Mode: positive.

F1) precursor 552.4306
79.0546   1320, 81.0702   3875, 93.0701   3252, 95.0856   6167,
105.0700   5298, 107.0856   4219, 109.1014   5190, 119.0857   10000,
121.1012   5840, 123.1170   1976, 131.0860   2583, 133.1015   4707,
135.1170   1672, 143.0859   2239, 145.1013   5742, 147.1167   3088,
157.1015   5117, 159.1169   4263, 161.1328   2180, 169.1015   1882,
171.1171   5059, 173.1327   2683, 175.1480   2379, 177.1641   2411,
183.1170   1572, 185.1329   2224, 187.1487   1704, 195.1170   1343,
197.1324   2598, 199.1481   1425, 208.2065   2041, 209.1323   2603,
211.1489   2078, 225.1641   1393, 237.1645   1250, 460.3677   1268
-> Low-mass fragments fit 173.1327 C13H17+, 171.1171 C13H15+, 169.1015 C13H13+, 161.1328 C12H17+, 159.1169 C12H15+, 157.1015 C12H13+, 147.1167 C11H15+, 145.1013 C11H13+, 143.0859 C11H11+, 135.1170 C10H15+, 133.1015 C10H13+, 131.0860 C10H11+, 123.1170 C9H15+, 121.1012 C9H13+, 119.0857 C9H11+, 109.1014 C8H13+, 107.0856 C8H11+, 105.0700 C8H9+, 95.0856 C7H11+, 93.0701 C7H9+, 81.0702 C6H9+, 79.0546 C6H7+. Retention time: 12.3 min.

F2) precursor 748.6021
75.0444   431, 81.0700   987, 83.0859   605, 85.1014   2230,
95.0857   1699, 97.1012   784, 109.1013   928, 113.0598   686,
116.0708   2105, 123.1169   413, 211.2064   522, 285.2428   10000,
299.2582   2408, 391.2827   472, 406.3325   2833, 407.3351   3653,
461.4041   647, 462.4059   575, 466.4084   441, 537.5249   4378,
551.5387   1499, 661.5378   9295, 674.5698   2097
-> Low-mass fragments fit 116.0708 C5H10NO2+, 113.0598 C6H9O2+, 109.1013 C8H13+, 97.1012 C7H13+, 95.0857 C7H11+, 85.1014 C6H13+, 83.0859 C6H11+, 81.0700 C6H9+. Retention time: 12.3 min.

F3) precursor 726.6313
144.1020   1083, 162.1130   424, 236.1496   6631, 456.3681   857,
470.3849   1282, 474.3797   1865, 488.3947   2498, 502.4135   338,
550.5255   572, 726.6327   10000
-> Low-mass fragments fit 162.1130 C7H16NO3+, 144.1020 C7H14NO2+. Retention time: 12.4 min.

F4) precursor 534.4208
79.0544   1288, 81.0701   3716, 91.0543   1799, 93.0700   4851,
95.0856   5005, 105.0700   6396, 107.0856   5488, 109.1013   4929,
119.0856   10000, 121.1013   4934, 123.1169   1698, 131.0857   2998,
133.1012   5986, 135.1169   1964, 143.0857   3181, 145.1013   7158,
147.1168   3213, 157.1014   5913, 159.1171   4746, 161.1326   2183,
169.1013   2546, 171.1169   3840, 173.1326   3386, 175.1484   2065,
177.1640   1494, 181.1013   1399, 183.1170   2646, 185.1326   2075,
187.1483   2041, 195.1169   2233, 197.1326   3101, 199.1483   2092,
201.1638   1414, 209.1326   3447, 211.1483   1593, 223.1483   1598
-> Low-mass fragments fit 173.1326 C13H17+, 171.1169 C13H15+, 169.1013 C13H13+, 161.1326 C12H17+, 159.1171 C12H15+, 157.1014 C12H13+, 147.1168 C11H15+, 145.1013 C11H13+, 143.0857 C11H11+, 135.1169 C10H15+, 133.1012 C10H13+, 131.0857 C10H11+, 123.1169 C9H15+, 121.1013 C9H13+, 119.0856 C9H11+, 109.1013 C8H13+, 107.0856 C8H11+, 105.0700 C8H9+, 95.0856 C7H11+, 93.0700 C7H9+, 91.0543 C7H7+, 81.0701 C6H9+, 79.0544 C6H7+. Possible markers: 91.0543 (benzyl or tropylium). Ranked ion formulas (unconfirmed): C29H60NO5S+, score 0.08. Retention time: 12.4 min.

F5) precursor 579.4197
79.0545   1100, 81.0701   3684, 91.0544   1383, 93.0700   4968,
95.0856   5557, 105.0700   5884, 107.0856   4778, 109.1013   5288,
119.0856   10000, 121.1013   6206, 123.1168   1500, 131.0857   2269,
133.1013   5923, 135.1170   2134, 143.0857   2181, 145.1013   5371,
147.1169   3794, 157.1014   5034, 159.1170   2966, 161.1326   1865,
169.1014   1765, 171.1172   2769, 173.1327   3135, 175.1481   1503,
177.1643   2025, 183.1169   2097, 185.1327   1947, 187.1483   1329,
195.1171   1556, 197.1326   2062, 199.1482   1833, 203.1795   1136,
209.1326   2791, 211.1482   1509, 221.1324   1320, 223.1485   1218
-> Ranked ion formulas (unconfirmed): C41H55O2+, score 0.81. Top candidate: [M+H]+ of C41H54O2. If C41H55O2+: assigned ions: 223.1485 C17H19+, 221.1324 C17H17+, 211.1482 C16H19+, 209.1326 C16H17+, 203.1795 C15H23+, 199.1482 C15H19+, 197.1326 C15H17+, 195.1171 C15H15+, 187.1483 C14H19+, 185.1327 C14H17+, 183.1169 C14H15+, 177.1643 C13H21+, 175.1481 C13H19+, 173.1327 C13H17+, 171.1172 C13H15+, 169.1014 C13H13+, 161.1326 C12H17+, 159.1170 C12H15+, 157.1014 C12H13+, 147.1169 C11H15+, 145.1013 C11H13+, 143.0857 C11H11+, 135.1170 C10H15+, 133.1013 C10H13+, 131.0857 C10H11+, 123.1168 C9H15+, 121.1013 C9H13+, 119.0856 C9H11+, 109.1013 C8H13+, 107.0856 C8H11+, 105.0700 C8H9+, 95.0856 C7H11+, 93.0700 C7H9+, 91.0544 C7H7+, 81.0701 C6H9+, 79.0545 C6H7+. Retention time: 12.5 min.

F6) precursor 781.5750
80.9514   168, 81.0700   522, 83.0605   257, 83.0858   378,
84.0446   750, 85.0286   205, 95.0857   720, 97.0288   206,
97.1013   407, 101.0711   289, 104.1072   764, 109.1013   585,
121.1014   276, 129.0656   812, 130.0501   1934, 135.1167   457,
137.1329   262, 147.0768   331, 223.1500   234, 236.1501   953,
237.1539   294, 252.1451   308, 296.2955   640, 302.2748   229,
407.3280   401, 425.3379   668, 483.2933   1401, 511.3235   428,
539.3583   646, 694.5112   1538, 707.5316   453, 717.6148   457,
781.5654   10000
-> Low-mass fragments fit 147.0768 C5H11N2O3+, 137.1329 C10H17+, 135.1167 C10H15+, 130.0501 C5H8NO3+, 129.0656 C5H9N2O2+, 121.1014 C9H13+, 109.1013 C8H13+, 104.1072 C5H14NO+, 101.0711 C4H9N2O+, 97.1013 C7H13+, 97.0288 C5H5O2+, 95.0857 C7H11+, 85.0286 C4H5O2+, 84.0446 C4H6NO+, 83.0858 C6H11+, 83.0605 C4H7N2+, 81.0700 C6H9+. Possible markers: 104.1072 (choline), 84.0446 (glutamate or glutamine fragment). Retention time: 12.6 min.

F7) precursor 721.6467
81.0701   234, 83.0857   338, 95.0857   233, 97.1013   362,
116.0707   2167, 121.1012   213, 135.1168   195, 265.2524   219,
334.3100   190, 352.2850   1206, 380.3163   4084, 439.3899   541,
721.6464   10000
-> Ranked ion formulas (unconfirmed): C44H85N2O5+, score 0.55. If C44H85N2O5+: main product ions: 439.3899 C26H51N2O3+, 380.3163 C23H42NO3+, 352.2850 C21H38NO3+, 334.3100 C22H40NO+, 265.2524 C18H33O+, 135.1168 C10H15+, 121.1012 C9H13+, 116.0707 C5H10NO2+, 97.1013 C7H13+, 95.0857 C7H11+, 83.0857 C6H11+, 81.0701 C6H9+. Retention time: 12.6 min.

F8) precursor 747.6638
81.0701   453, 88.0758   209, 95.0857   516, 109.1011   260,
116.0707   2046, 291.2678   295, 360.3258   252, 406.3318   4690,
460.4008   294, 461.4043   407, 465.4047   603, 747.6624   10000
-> Low-mass fragments fit 116.0707 C5H10NO2+, 109.1011 C8H13+, 95.0857 C7H11+, 81.0701 C6H9+. Ranked ion formulas (unconfirmed): C46H87N2O5+, score 0.15. Retention time: 12.6 min.

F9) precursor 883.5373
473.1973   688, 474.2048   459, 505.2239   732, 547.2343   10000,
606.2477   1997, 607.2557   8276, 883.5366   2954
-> Best ion formula, uncertain: C55H71N4O6+. Likely class: Tetrapyrroles and derivatives. Retention time: 12.6 min.
Fragment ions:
505.2239: C31H29N4O3+
547.2343: C33H31N4O4+
606.2477: C35H34N4O6+•
607.2557: C35H35N4O6+
883.5366: precursor
Structure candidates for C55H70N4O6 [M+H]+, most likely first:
C=Cc1c(C)c2cc3nc(c4c5[nH]c(cc6nc(cc1[nH]2)C(C=O)=C6CC)c(C)c5C(=O)C4C(=O)OC)C(CCC(=O)OCC=C(C)CCCC(C)CCCC(C)CCC=C(C)C)C3C (in silico), p=8%
C=CC1=C(C)C2=NC1=CC1=NC(=C(CC)C1=CO)C=C1N=C3C(=C1C)C(=O)C(C(=O)OC)C3=C1NC(=C2)C(C)C1CCC(=O)OCC=C(C)CCCC(C)CCCC1(C)CCC1C(C)C, p=6%
C=CC1=C(C)C2=NC1=CC1=NC(=CC3=NC4=C(C5=NC(=C2)C(C)C5CCC(=O)OCC=C(C)CCCC(C)CCCC(C)CCC=C(C)C)C(O)(C(=O)OC)C(=O)C4=C3C)C(CC)=C1C (in silico), p=4%
not listed, p=82%

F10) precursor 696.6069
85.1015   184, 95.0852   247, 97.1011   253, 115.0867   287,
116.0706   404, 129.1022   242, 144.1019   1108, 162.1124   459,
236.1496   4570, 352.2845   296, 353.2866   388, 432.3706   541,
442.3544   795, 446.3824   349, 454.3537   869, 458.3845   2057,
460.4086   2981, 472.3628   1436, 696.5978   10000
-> Low-mass fragments fit 144.1019 C7H14NO2+, 116.0706 C5H10NO2+, 115.0867 C5H11N2O+, 97.1011 C7H13+, 95.0852 C7H11+. Retention time: 12.6 min.

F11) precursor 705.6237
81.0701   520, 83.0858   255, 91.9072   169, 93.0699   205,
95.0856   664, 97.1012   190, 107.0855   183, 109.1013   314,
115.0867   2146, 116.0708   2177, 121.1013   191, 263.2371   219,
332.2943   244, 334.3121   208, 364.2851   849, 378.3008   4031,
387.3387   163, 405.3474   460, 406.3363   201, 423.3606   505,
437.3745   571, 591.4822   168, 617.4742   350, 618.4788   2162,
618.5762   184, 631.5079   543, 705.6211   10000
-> Low-mass fragments fit 116.0708 C5H10NO2+, 115.0867 C5H11N2O+, 109.1013 C8H13+, 95.0856 C7H11+, 93.0699 C7H9+, 83.0858 C6H11+, 81.0701 C6H9+. Retention time: 12.6 min.

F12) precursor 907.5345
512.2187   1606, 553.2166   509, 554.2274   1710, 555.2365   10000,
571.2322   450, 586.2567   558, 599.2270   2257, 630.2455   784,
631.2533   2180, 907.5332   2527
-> [M+Na]+ of C55H72N4O6; a weak lead is Pheophytin-b, C=Cc1c(C)c2cc3nc(c4c5[nH]c(cc6nc(cc1[nH]2)C(C=O)=C6CC)c(C)c5C(=O)C4C(=O)OC)C(CCC(=O)OCC=C(C)CCCC(C)CCCC(C)CCCC(C)C)C3C or something close to it. This ion alone may not settle the call. Retention time: 12.7 min.
Fragment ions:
555.2365: C33H32N4NaO3+
586.2567: C36H37NNaO5+
907.5332: precursor

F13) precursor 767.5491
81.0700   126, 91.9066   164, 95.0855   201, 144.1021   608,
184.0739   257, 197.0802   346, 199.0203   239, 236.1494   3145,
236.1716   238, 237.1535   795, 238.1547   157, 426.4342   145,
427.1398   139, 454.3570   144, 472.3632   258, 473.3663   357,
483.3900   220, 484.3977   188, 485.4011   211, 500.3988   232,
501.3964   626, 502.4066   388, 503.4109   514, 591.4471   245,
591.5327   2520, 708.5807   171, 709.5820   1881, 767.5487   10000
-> Low-mass fragments fit 144.1021 C7H14NO2+, 95.0855 C7H11+. Retention time: 12.7 min.

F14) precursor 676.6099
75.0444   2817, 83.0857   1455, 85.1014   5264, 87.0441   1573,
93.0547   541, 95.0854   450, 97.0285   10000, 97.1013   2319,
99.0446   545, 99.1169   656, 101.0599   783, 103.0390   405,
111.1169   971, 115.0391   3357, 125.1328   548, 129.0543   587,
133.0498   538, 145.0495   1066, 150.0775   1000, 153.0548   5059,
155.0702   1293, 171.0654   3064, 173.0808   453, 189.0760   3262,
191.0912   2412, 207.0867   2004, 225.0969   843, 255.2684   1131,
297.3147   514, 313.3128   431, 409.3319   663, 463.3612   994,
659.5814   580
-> Low-mass fragments fit 153.0548 C8H9O3+, 150.0775 C6H8N5+, 125.1328 C9H17+, 115.0391 C5H7O3+, 111.1169 C8H15+, 101.0599 C5H9O2+, 99.1169 C7H15+, 99.0446 C5H7O2+, 97.1013 C7H13+, 97.0285 C5H5O2+, 93.0547 C3H9O3+, 87.0441 C4H7O2+, 85.1014 C6H13+, 83.0857 C6H11+, 75.0444 C3H7O2+. Retention time: 12.7 min.

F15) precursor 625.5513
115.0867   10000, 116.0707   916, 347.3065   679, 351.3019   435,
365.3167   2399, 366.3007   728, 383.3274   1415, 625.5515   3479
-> C37H73N2O5+; most likely C37H72N2O5 as [M+H]+. No structure assigned. Retention time: 12.9 min.
Fragment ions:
115.0867: C5H11N2O+
116.0707: C5H10NO2+
351.3019: C21H39N2O2+
365.3167: C22H41N2O2+
366.3007: C22H40NO3+
383.3274: C22H43N2O3+
625.5515: precursor
Structure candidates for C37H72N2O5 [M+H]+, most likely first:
Ornithine-containing lipid, CC(C)CCCCCCCCCCCC(=O)OC(CCCCCCCCCCCC(C)C)CC(=O)NC(CCCN)C(=O)O, p=14%
CCCCCCCCCCCCCCCC(=O)OC(CCCCCCCC)CCCCCCC(=O)NC(CCCN)C(=O)O, p=4%
not listed, p=82%

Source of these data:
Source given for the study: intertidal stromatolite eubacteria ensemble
Acquired on: Q Exactive
Preparation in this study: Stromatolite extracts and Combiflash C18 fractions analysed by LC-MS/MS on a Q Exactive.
Flag: 10
Material: stromatolite
Setting: intertidal pool
Project: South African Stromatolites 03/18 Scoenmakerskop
